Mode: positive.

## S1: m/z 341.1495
s (25-100%): 122.060 [C7H8NO+]; 341.147 [C19H21N2O4+ precursor]; 323.138 [C19H19N2O3+ (H2O lost)]; 124.076 [C7H10NO+]
m (5-25%): 156.081 [C11H10N+]; 202.086 [C12H12NO2+]; 150.951; 79.872
Call: Tentative composition C19H21N2O4+. Elutes at 1.4 min.

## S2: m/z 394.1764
s (25-100%): 394.176 [C22H24N3O4+ precursor]; 107.073
m (5-25%): 106.065 [C7H8N+]; 108.081 [C7H10N+]; 307.144 [C19H19N2O2+ (C3H5NO2 lost)]; 279.148 [C18H19N2O+]; 320.151
w (0-5%): 238.086 [C15H12NO2+]; 270.112 [C16H16NO3+]; 265.109; 252.102 [C16H14NO2+]; 261.139 [C18H17N2+]; 376.166 [C22H22N3O3+ (H2O lost)]; 321.161 [C20H21N2O2+ (C2H3NO2 lost)]; 293.129 [C18H17N2O2+]; 225.079; 338.163; 269.105
Call: Ion C22H24N3O4+, likely [M+H]+ of C22H23N3O4; structure open. Elutes at 1.5 min.

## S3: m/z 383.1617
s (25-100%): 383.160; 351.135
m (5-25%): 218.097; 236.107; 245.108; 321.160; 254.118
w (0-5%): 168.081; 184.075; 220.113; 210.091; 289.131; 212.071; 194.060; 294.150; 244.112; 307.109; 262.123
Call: Neutral losses: CH4O to 351.135, C5H7NO3 to 254.118. Ranked ion formulas (unconfirmed): C21H23N2O5+ 0.21. Elutes at 1.5 min.

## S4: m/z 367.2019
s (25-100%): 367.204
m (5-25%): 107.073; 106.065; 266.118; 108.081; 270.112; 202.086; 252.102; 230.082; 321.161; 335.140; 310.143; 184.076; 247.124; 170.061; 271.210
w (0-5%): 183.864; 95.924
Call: Neutral losses: C2H6O to 321.161. Ranked ion formulas (unconfirmed): C22H27N2O3+ 0.72. Top candidate: [M+H]+ of C22H26N2O3. Assuming C22H27N2O3+: main product ions: 321.161 C20H21N2O2+, 310.143 C19H20NO3+, 270.112 C16H16NO3+, 266.118 C17H16NO2+, 252.102 C16H14NO2+, 247.124 C17H15N2+, 230.082 C13H12NO3+, 202.086 C12H12NO2+, 184.076 C12H10NO+, 170.061 C11H8NO+, 108.081 C7H10N+, 106.065 C7H8N+. Elutes at 1.5 min.

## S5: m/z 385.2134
s (25-100%): 385.213 [C22H29N2O4+ precursor]
m (5-25%): 339.170 [C20H23N2O3+ (C2H6O lost)]; 220.112 [C16H14N+]; 310.145 [C19H20NO3+ (C3H9NO lost)]
w (0-5%): 367.167; 248.107; 108.081 [C7H10N+]; 232.113; 250.123 [C17H16NO+]; 172.076 [C11H10NO+]; 230.081 [C13H12NO3+]; 194.060 [C13H8NO+]; 278.117; 280.132 [C18H18NO2+]; 222.092 [C15H12NO+]; 222.128 [C16H16N+]; 260.107; 226.087 [C14H12NO2+]
Call: Tentative composition C22H29N2O4+. Elutes at 1.6 min.

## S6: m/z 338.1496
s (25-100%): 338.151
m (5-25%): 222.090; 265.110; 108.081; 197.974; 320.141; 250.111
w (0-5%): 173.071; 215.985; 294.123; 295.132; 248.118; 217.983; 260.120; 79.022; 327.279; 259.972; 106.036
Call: Neutral losses: H2O to 320.141. Ranked ion formulas (unconfirmed): C19H20N3O3+ 0.74. Top candidate: [M+H]+ of C19H19N3O3. Assuming C19H20N3O3+: fragments: 320.141 C19H18N3O2+, 294.123 C17H16N3O2+, 248.118 C16H14N3+, 222.090 C15H12NO+, 173.071 C10H9N2O+, 108.081 C7H10N+. Elutes at 1.6 min.

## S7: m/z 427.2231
s (25-100%): 427.223 [C24H31N2O5+ precursor]
m (5-25%): 310.143 [C19H20NO3+]; 220.112 [C16H14N+]; 194.060 [C13H8NO+]; 232.112 [C17H14N+]; 250.122 [C17H16NO+]; 248.106 [C17H14NO+]; 367.204 [C22H27N2O3+ (C2H4O2 lost)]; 217.089; 110.097 [C7H12N+]
w (0-5%): 260.107; 280.133 [C18H18NO2+]; 140.095; 360.173; 215.072; 208.113 [C15H14N+]; 180.082 [C13H10N+]
Call: Ion C24H31N2O5+, likely [M+H]+ of C24H30N2O5; structure open. Elutes at 1.6 min.

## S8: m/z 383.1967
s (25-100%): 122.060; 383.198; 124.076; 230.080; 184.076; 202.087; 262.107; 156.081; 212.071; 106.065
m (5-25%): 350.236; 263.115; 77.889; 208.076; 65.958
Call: Ranked ion formulas (unconfirmed): C22H27N2O4+ 0.61. Top candidate: [M+H]+ of C22H26N2O4. Assuming C22H27N2O4+: peaks explained: 262.107 C14H16NO4+, 230.080 C13H12NO3+, 212.071 C13H10NO2+, 208.076 C14H10NO+, 202.087 C12H12NO2+, 184.076 C12H10NO+, 156.081 C11H10N+, 124.076 C7H10NO+, 122.060 C7H8NO+, 106.065 C7H8N+. Elutes at 1.6 min.

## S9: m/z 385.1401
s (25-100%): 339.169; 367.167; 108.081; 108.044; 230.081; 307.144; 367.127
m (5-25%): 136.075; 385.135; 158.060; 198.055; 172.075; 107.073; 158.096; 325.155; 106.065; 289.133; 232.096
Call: Small ions: 158.096 C11H12N+, 108.081 C7H10N+, 106.065 C7H8N+. Elutes at 1.6 min.

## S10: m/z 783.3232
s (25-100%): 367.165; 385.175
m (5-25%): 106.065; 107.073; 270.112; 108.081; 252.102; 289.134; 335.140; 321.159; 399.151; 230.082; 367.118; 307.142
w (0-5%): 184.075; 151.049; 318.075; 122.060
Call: Small ions: 108.081 C7H10N+, 106.065 C7H8N+. Elutes at 1.7 min.

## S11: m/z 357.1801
s (25-100%): 339.134; 108.044 [C6H6NO+]; 108.081 [C7H10N+]; 339.171 [C20H23N2O3+ (H2O lost)]
m (5-25%): 270.113 [C16H16NO3+ (C4H9NO lost)]; 172.076 [C11H10NO+]; 279.113 [C17H15N2O2+ (C3H10O2 lost)]; 144.081 [C10H10N+]; 106.065 [C7H8N+]; 321.123; 252.102 [C16H14NO2+]; 188.071 [C11H10NO2+]; 109.052; 237.102 [C15H13N2O+]; 261.102 [C17H13N2O+ (C3H12O3 lost)]; 122.060 [C7H8NO+]; 150.055 [C8H8NO2+]; 208.075 [C14H10NO+]
Call: Ion C20H25N2O4+, likely [M+H]+ of C20H24N2O4; structure open. This scan alone may not settle the call. Elutes at 1.7 min.

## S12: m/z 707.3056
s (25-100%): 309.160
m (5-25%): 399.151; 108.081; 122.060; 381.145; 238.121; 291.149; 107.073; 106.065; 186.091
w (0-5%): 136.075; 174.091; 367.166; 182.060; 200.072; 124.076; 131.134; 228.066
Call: Small ions: 108.081 C7H10N+, 106.065 C7H8N+. Elutes at 1.7 min.

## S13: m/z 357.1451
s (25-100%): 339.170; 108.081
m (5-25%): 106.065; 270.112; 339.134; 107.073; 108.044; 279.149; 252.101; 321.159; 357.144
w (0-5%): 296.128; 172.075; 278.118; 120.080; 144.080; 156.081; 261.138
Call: Neutral losses: H2O to 339.134. Small ions: 108.081 C7H10N+, 106.065 C7H8N+. Elutes at 1.7 min.

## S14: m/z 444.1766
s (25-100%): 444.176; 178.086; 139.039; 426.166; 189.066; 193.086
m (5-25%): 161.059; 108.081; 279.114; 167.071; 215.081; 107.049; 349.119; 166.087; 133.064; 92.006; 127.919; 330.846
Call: Neutral losses: H2O to 426.166. Ranked ion formulas (unconfirmed): C22H26N3O7+ 0.64; C25H27NNaO5+ 0.12. Top candidate: [M+H]+ of C22H25N3O7. Assuming C22H26N3O7+: peaks explained: 426.166 C22H24N3O6+, 349.119 C20H17N2O4+, 279.114 C17H15N2O2+, 215.081 C12H11N2O2+, 193.086 C11H13O3+, 189.066 C10H9N2O2+, 178.086 C10H12NO2+, 167.071 C9H11O3+, 166.087 C9H12NO2+, 161.059 C10H9O2+, 139.039 C7H7O3+, 133.064 C9H9O+, 108.081 C7H10N+, 107.049 C7H7O+. Elutes at 1.8 min.

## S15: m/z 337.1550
s (25-100%): 293.128 [C18H17N2O2+ (C2H4O lost)]; 337.154 [C20H21N2O3+ precursor]
m (5-25%): 262.111; 197.974
w (0-5%): 215.984; 248.109; 260.107; 252.216; 237.094; 294.770; 119.961; 277.132; 334.339; 58.066; 206.263; 198.236; 85.949; 91.109
Call: Tentative composition C20H21N2O3+. Elutes at 1.8 min.
Ranked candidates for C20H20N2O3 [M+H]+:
- 8-(2-methylphenoxy)-2-morpholin-4-yl-1H-quinolin-4-one, Cc1ccccc1Oc1cccc2c(=O)cc(N3CCOCC3)[nH]c12 28%
- not listed 72%

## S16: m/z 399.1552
s (25-100%): 122.060 [C7H8NO+]; 339.170; 399.152 [C21H23N2O6+ precursor]; 108.081 [C7H10N+]; 381.143 [C21H21N2O5+ (H2O lost)]; 172.076 [C11H10NO+]; 230.081 [C13H12NO3+]
m (5-25%): 182.060 [C12H8NO+]; 200.071 [C12H10NO2+]; 381.183; 228.066 [C13H10NO3+]; 289.133 [C19H17N2O+]; 106.065 [C7H8N+]; 210.055 [C13H8NO2+]; 186.091 [C12H12NO+]; 307.144 [C19H19N2O2+ (C2H4O4 lost)]; 194.060 [C13H8NO+]; 232.096 [C13H14NO3+]
Call: Ion C21H23N2O6+, likely [M+H]+ of C21H22N2O6; structure open. Elutes at 1.8 min.

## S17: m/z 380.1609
s (25-100%): 122.060 [C7H8NO+]; 380.160 [C21H22N3O4+ precursor]; 227.082 [C13H11N2O2+]
m (5-25%): 182.059 [C12H8NO+]; 348.134 [C20H18N3O3+ (CH4O lost)]; 171.092 [C11H11N2+]; 259.108 [C14H15N2O3+]; 226.074; 209.071 [C13H9N2O+]; 277.098 [C17H13N2O2+]; 199.087 [C12H11N2O+]; 263.083 [C16H11N2O2+]; 303.113 [C19H15N2O2+ (C2H7NO2 lost)]; 305.093 [C18H13N2O3+ (C3H9NO lost)]; 210.054 [C13H8NO2+]; 181.076 [C12H9N2+]; 331.108 [C20H15N2O3+ (CH7NO lost)]; 154.065 [C11H8N+]
Call: Ion C21H22N3O4+, likely [M+H]+ of C21H21N3O4; structure open. Elutes at 1.8 min.

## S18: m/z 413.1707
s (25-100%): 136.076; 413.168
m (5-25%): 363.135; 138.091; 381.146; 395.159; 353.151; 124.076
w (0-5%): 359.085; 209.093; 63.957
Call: Ranked ion formulas (unconfirmed): C22H25N2O6+ 0.57. Top candidate: [M+H]+ of C22H24N2O6. Assuming C22H25N2O6+: main product ions: 395.159 C22H23N2O5+, 381.146 C21H21N2O5+, 363.135 C21H19N2O4+, 353.151 C20H21N2O4+, 209.093 C10H13N2O3+, 138.091 C8H12NO+, 136.076 C8H10NO+, 124.076 C7H10NO+. Elutes at 1.8 min.

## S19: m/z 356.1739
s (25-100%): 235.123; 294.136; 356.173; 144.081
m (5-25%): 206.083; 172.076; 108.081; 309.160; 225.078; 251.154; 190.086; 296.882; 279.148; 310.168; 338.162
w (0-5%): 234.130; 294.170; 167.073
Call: Small ions: 144.081 C10H10N+, 108.081 C7H10N+. Elutes at 1.9 min.

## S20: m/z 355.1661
s (25-100%): 355.165 [C20H23N2O4+ precursor]; 122.060 [C7H8NO+]; 295.143 [C18H19N2O2+ (C2H4O2 lost)]
m (5-25%): 281.127 [C17H17N2O2+ (C3H6O2 lost)]; 124.076 [C7H10NO+]; 80.050 [C5H6N+]; 323.139 [C19H19N2O3+ (CH4O lost)]; 337.155 [C20H21N2O3+ (H2O lost)]; 202.086 [C12H12NO2+]; 96.045 [C5H6NO+]; 277.134 [C18H17N2O+ (C2H6O3 lost)]; 59.050 [C3H7O+]; 172.075 [C11H10NO+]; 311.138 [C18H19N2O3+ (C2H4O lost)]; 182.097 [C13H12N+]; 124.039 [C6H6NO2+]; 327.760; 235.122 [C16H15N2+]
Call: Ion C20H23N2O4+, likely [M+H]+ of C20H22N2O4; structure open. Elutes at 1.9 min.

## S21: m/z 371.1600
s (25-100%): 353.148 [C20H21N2O4+ (H2O lost)]; 353.186; 124.075 [C7H10NO+]; 108.081 [C7H10N+]
m (5-25%): 96.044 [C5H6NO+]; 122.096 [C8H12N+]; 122.060 [C7H8NO+]; 339.170; 202.087 [C12H12NO2+]; 106.065 [C7H8N+]; 120.080 [C8H10N+]; 188.071 [C11H10NO2+]; 222.091 [C15H12NO+]; 248.106 [C17H14NO+]; 270.111 [C16H16NO3+]; 231.089; 208.075 [C14H10NO+]; 250.938
Call: Tentative composition C20H23N2O5+. Elutes at 1.9 min.

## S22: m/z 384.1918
s (25-100%): 367.164 [C21H23N2O4+ (NH3 lost)]; 354.193
m (5-25%): 337.190; 106.065 [C7H8N+]; 108.081 [C7H10N+]; 309.158 [C19H21N2O2+ (C2H5NO2 lost)]; 270.111 [C16H16NO3+]; 107.073; 293.128 [C18H17N2O2+ (C3H9NO2 lost)]; 252.101 [C16H14NO2+]; 335.140 [C20H19N2O3+ (CH7NO lost)]; 305.165 [C20H21N2O+ (CH5NO3 lost)]; 277.133 [C18H17N2O+]
w (0-5%): 230.081 [C13H12NO3+]; 247.122 [C17H15N2+]; 279.149 [C18H19N2O+]; 307.144 [C19H19N2O2+ (C2H7NO2 lost)]; 339.170 [C20H23N2O3+ (CH3NO lost)]
Call: Tentative composition C21H26N3O4+. Elutes at 1.9 min.

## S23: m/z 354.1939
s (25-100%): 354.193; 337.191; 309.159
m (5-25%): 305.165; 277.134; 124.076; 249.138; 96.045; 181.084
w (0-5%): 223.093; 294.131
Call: Ranked ion formulas (unconfirmed): C18H29ClN3O2+ 0.11. Elutes at 1.9 min.

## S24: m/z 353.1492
s (25-100%): 120.081 [C8H10N+]; 122.096 [C8H12N+]; 353.151 [C20H21N2O4+ precursor]; 124.076 [C7H10NO+]
m (5-25%): 96.045 [C5H6NO+]; 202.087 [C12H12NO2+]; 321.161; 123.104; 108.081 [C7H10N+]; 293.165; 122.060 [C7H8NO+]; 136.076 [C8H10NO+]; 303.150; 231.089; 222.092 [C15H12NO+]; 79.055 [C6H7+]; 144.081 [C10H10N+]; 248.107 [C17H14NO+]
Call: Tentative composition C20H21N2O4+. Elutes at 1.9 min.

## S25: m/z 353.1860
s (25-100%): 353.186 [C21H25N2O3+ precursor]
m (5-25%): 120.081 [C8H10N+]; 122.096 [C8H12N+]
w (0-5%): 124.076 [C7H10NO+]; 96.045 [C5H6NO+]; 123.104; 108.081 [C7H10N+]; 321.160 [C20H21N2O2+ (CH4O lost)]; 202.086 [C12H12NO2+]; 293.165 [C19H21N2O+ (C2H4O2 lost)]; 248.108 [C17H14NO+]; 122.060 [C7H8NO+]; 222.092 [C15H12NO+]; 136.076 [C8H10NO+]; 79.055 [C6H7+]; 252.102 [C16H14NO2+]; 303.149 [C20H19N2O+ (CH6O2 lost)]; 172.076 [C11H10NO+]
Call: Ion C21H25N2O3+, likely [M+H]+ of C21H24N2O3; structure open. Elutes at 1.9 min.

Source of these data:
Instrument: LTQ Orbitrap
Preparation in this study: Purified compounds analysed on an LTQ Orbitrap in positive mode.
Run details: method: LTQ Orbitrap, positive mode; run type: standard; material: purified plant natural compounds
Title: MSMS-Chooser-[PF077-STDS-01]
Repository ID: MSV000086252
